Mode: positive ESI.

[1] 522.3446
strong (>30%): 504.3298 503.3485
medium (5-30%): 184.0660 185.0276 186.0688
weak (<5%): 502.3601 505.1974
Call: Tentative composition C26H51NO7P+. The selected precursor is its M+2 isotope peak. Retention time: 6.8 min.

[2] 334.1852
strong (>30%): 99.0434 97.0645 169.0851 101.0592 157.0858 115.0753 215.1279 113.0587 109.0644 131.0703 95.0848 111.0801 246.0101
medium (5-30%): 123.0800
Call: C15H28NO7+; most likely C15H24O7 as [M+NH4]+. No structure assigned. This scan alone may not settle the call. (p = 0.71). Retention time: 6.8 min.
Peaks: m/z 95.0848 C7H11+ | m/z 97.0645 C6H9O+ | m/z 99.0434 C5H7O2+ | m/z 101.0592 C5H9O2+ | m/z 109.0644 C7H9O+ | m/z 111.0801 C7H11O+ | m/z 113.0587 C6H9O2+ | m/z 115.0753 C6H11O2+ | m/z 123.0800 C8H11O+ | m/z 131.0703 C6H11O3+ | m/z 157.0858 C8H13O3+ | m/z 169.0851 C9H13O3+ | m/z 215.1279 C11H19O4+

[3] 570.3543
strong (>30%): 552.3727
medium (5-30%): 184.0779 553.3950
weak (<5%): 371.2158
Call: Tentative composition C30H53NO7P+. Some main peaks are unassigned, so the spectrum may be mixed. Retention time: 6.9 min.

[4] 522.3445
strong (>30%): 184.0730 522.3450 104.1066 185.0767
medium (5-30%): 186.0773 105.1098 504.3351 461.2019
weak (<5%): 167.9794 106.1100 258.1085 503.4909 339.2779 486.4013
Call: A weak lead: LPC 18:2, C26H50NO7P, [M+H]+. The selected precursor is its M+2 isotope peak. (p = 0.51). Retention time: 7.0 min.

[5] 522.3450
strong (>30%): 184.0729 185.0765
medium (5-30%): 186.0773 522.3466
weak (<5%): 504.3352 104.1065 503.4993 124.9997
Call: A weak lead: LPC 18:2, C26H50NO7P, [M+H]+. The selected precursor is its M+2 isotope peak. (p = 0.55). Retention time: 6.7 min.

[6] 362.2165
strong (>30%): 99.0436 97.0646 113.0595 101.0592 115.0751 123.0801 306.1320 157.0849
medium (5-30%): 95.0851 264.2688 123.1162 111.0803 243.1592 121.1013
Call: C17H32NO7+; most likely C17H28O7 as [M+NH4]+. No structure assigned. (p = 0.77). Retention time: 7.3 min.
Peaks: m/z 95.0851 C7H11+ | m/z 97.0646 C6H9O+ | m/z 99.0436 C5H7O2+ | m/z 101.0592 C5H9O2+ | m/z 111.0803 C7H11O+ | m/z 113.0595 C6H9O2+ | m/z 115.0751 C6H11O2+ | m/z 121.1013 C9H13+ | m/z 123.0801 C8H11O+ | m/z 123.1162 C9H15+ | m/z 157.0849 C8H13O3+ | m/z 243.1592 C13H23O4+

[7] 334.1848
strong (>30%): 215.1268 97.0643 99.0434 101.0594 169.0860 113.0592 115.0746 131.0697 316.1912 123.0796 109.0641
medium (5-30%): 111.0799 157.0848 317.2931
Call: C15H28NO7+; most likely C15H24O7 as [M+NH4]+. No structure assigned. This scan alone may not settle the call. (p = 0.75). Retention time: 7.0 min.
Peaks: m/z 97.0643 C6H9O+ | m/z 99.0434 C5H7O2+ | m/z 101.0594 C5H9O2+ | m/z 109.0641 C7H9O+ | m/z 111.0799 C7H11O+ | m/z 113.0592 C6H9O2+ | m/z 115.0746 C6H11O2+ | m/z 123.0796 C8H11O+ | m/z 131.0697 C6H11O3+ | m/z 157.0848 C8H13O3+ | m/z 169.0860 C9H13O3+ | m/z 215.1268 C11H19O4+

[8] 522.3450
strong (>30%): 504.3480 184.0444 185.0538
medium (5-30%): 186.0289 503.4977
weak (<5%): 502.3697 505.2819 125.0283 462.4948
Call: Tentative composition C26H51NO7P+. The selected precursor is its M+2 isotope peak. Retention time: 6.7 min.

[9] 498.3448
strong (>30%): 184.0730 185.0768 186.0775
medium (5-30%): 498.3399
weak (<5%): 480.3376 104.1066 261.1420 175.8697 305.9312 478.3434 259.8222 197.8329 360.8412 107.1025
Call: Composition C24H51NO7P+; not identified further. Likely class: Glycerophospholipids. The selected precursor is its M+2 isotope peak. (p = 0.91). Retention time: 7.3 min.

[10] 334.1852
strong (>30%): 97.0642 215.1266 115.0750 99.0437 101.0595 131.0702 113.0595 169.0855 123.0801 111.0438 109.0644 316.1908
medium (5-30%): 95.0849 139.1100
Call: Tentative composition C15H28NO7+. This spectrum alone may not be enough to confirm it. (p = 0.79). Retention time: 6.6 min.
Peaks: m/z 95.0849 C7H11+ | m/z 97.0642 C6H9O+ | m/z 99.0437 C5H7O2+ | m/z 101.0595 C5H9O2+ | m/z 109.0644 C7H9O+ | m/z 111.0438 C6H7O2+ | m/z 113.0595 C6H9O2+ | m/z 115.0750 C6H11O2+ | m/z 123.0801 C8H11O+ | m/z 131.0702 C6H11O3+ | m/z 169.0855 C9H13O3+ | m/z 215.1266 C11H19O4+

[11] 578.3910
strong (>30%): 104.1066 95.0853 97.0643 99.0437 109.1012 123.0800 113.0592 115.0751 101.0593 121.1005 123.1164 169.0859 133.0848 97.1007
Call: By mass alone: 169.0859 C9H13O3+, 123.1164 C9H15+, 123.0800 C8H11O+, 121.1005 C9H13+, 115.0751 C6H11O2+, 109.1012 C8H13+, 104.1066 C5H14NO+, 101.0593 C5H9O2+, 99.0437 C5H7O2+, 97.1007 C7H13+, 97.0643 C6H9O+, 95.0853 C7H11+. Commonly read as 104.1066 (choline), though other structures fit. Retention time: 6.9 min.

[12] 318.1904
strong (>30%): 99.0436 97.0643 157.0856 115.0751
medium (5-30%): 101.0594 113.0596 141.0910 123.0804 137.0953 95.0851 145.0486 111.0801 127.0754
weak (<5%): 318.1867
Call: C15H28NO6+; most likely C15H24O6 as [M+NH4]+. No structure assigned. (p = 0.88). Retention time: 6.4 min.
Peaks: m/z 95.0851 C7H11+ | m/z 97.0643 C6H9O+ | m/z 99.0436 C5H7O2+ | m/z 101.0594 C5H9O2+ | m/z 111.0801 C7H11O+ | m/z 113.0596 C6H9O2+ | m/z 115.0751 C6H11O2+ | m/z 123.0804 C8H11O+ | m/z 127.0754 C7H11O2+ | m/z 137.0953 C9H13O+ | m/z 141.0910 C8H13O2+ | m/z 145.0486 C6H9O4+ | m/z 157.0856 C8H13O3+ | m/z 318.1867 C15H28NO6+ precursor
Candidates for C15H24O6 [M+NH4]+, with the chance of each: 11% CC=COC1C(C2COC(C)(C)O2)OC2OC(C)(C)OC21 | 89% other

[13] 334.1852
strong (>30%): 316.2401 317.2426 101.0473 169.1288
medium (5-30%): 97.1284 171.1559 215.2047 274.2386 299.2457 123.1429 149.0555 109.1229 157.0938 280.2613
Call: Composition C15H28NO7+; not identified further. This scan alone may not settle the call. Retention time: 6.8 min.

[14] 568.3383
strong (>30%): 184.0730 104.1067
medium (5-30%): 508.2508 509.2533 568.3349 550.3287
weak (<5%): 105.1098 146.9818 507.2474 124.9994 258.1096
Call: A weak lead: LPC 22:6, C30H50NO7P, [M+H]+. (p = 0.56). Retention time: 6.7 min.
Peaks: m/z 104.1067 C5H14NO+ | m/z 184.0730 C5H15NO4P+ | m/z 550.3287 C30H49NO6P+ | m/z 568.3349 C30H51NO7P+ precursor

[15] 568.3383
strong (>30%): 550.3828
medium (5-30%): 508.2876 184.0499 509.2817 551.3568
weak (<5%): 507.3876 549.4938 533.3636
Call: Composition C30H51NO7P+; not identified further. This scan alone may not settle the call. Some main peaks are unassigned, so the spectrum may be mixed. Retention time: 6.7 min.

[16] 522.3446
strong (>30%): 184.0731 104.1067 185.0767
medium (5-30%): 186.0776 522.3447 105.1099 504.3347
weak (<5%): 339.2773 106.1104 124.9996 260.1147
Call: A weak lead: LPC 18:2, C26H50NO7P, [M+H]+. The selected precursor is its M+2 isotope peak. (p = 0.63). Retention time: 6.8 min.

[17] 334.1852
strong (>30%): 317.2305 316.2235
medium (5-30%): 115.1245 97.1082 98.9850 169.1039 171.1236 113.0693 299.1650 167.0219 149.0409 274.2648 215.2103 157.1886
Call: By mass alone: 171.1236 C7H15N4O+. Retention time: 6.6 min.

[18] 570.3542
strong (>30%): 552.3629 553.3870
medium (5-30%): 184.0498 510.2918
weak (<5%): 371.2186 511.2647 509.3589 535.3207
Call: Composition C30H53NO7P+; not identified further. This scan alone may not settle the call. Some main peaks are unassigned, so the spectrum may be mixed. Retention time: 7.3 min.

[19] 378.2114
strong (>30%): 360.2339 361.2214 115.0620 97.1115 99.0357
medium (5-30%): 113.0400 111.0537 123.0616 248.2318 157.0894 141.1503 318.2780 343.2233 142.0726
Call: Tentative composition C17H32NO8+. This scan alone may not settle the call. Retention time: 6.8 min.

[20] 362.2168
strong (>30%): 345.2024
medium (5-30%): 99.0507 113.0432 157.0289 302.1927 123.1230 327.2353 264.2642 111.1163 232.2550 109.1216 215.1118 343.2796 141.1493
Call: Composition C17H32NO7+; not identified further. This scan alone may not settle the call. Retention time: 6.9 min.

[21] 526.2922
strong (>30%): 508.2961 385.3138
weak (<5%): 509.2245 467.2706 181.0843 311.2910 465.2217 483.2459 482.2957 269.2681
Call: Composition C27H45NO7P+; not identified further. This scan alone may not settle the call. Retention time: 6.8 min.

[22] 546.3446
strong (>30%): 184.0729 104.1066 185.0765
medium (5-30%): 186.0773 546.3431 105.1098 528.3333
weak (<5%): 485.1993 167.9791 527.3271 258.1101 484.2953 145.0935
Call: Tentative composition C28H51NO7P+. The selected precursor is its M+2 isotope peak. (p = 0.54). Retention time: 6.8 min.

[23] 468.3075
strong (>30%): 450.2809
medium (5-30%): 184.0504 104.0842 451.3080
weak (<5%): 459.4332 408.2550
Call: Tentative composition C22H47NO7P+. This scan alone may not settle the call. Some main peaks are unassigned, so the spectrum may be mixed. Retention time: 6.4 min.

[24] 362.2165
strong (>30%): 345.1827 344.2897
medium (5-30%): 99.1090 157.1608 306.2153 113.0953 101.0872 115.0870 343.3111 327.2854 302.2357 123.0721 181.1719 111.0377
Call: Composition C17H32NO7+; not identified further. This scan alone may not settle the call. Retention time: 7.3 min.

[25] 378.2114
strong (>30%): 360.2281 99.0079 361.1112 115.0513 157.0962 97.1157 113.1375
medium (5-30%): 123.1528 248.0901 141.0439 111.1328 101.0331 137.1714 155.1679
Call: By mass alone: 141.0439 C9H5N2+, 99.0079 C4H3O3+. Retention time: 6.5 min.

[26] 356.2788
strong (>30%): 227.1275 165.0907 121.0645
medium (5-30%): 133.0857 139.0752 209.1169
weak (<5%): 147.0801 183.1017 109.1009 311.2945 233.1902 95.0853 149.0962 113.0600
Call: Tentatively CC(C)(C)CC(C)(C)c1ccc(OCCOCCOCCO)cc1 (C20H34O4, [M+NH4]+). Likely class: Benzene and substituted derivatives. (p = 0.65). Retention time: 6.5 min.
Peaks: m/z 121.0645 C8H9O+ | m/z 139.0752 C8H11O2+ | m/z 165.0907 C10H13O2+ | m/z 227.1275 C12H19O4+
Candidates for C20H34O4 [M+NH4]+, with the chance of each: 65% CC(C)(C)CC(C)(C)c1ccc(OCCOCCOCCO)cc1 | 6% CCCCCC(C)(C)c1ccc(OCCOCCOCCO)cc1 | 29% other

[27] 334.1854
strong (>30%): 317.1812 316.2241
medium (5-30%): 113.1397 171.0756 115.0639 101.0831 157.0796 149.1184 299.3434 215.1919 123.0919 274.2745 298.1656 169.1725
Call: Composition C15H28NO7+; not identified further. This scan alone may not settle the call. Retention time: 7.1 min.

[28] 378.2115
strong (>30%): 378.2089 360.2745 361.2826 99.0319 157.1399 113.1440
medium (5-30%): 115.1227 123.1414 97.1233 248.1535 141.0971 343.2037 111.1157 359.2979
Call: By mass alone: 115.1227 C6H15N2+. Retention time: 7.2 min.

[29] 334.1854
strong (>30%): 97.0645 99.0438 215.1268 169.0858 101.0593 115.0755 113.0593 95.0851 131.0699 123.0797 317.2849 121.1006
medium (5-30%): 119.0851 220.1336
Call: Composition C15H28NO7+; not identified further. This scan alone may not settle the call. (p = 0.93). Retention time: 7.1 min.
Peaks: m/z 95.0851 C7H11+ | m/z 97.0645 C6H9O+ | m/z 99.0438 C5H7O2+ | m/z 101.0593 C5H9O2+ | m/z 113.0593 C6H9O2+ | m/z 115.0755 C6H11O2+ | m/z 119.0851 C9H11+ | m/z 121.1006 C9H13+ | m/z 123.0797 C8H11O+ | m/z 131.0699 C6H11O3+ | m/z 169.0858 C9H13O3+ | m/z 215.1268 C11H19O4+ | m/z 220.1336 C13H18NO2+

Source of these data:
Source: Homo sapiens
Instrument: LTQ Velos ETD
This injection: clinical group: reference population, no known metabolic disease; method: LC-MS/MS lipidomics positive mode; material: blood plasma
Project: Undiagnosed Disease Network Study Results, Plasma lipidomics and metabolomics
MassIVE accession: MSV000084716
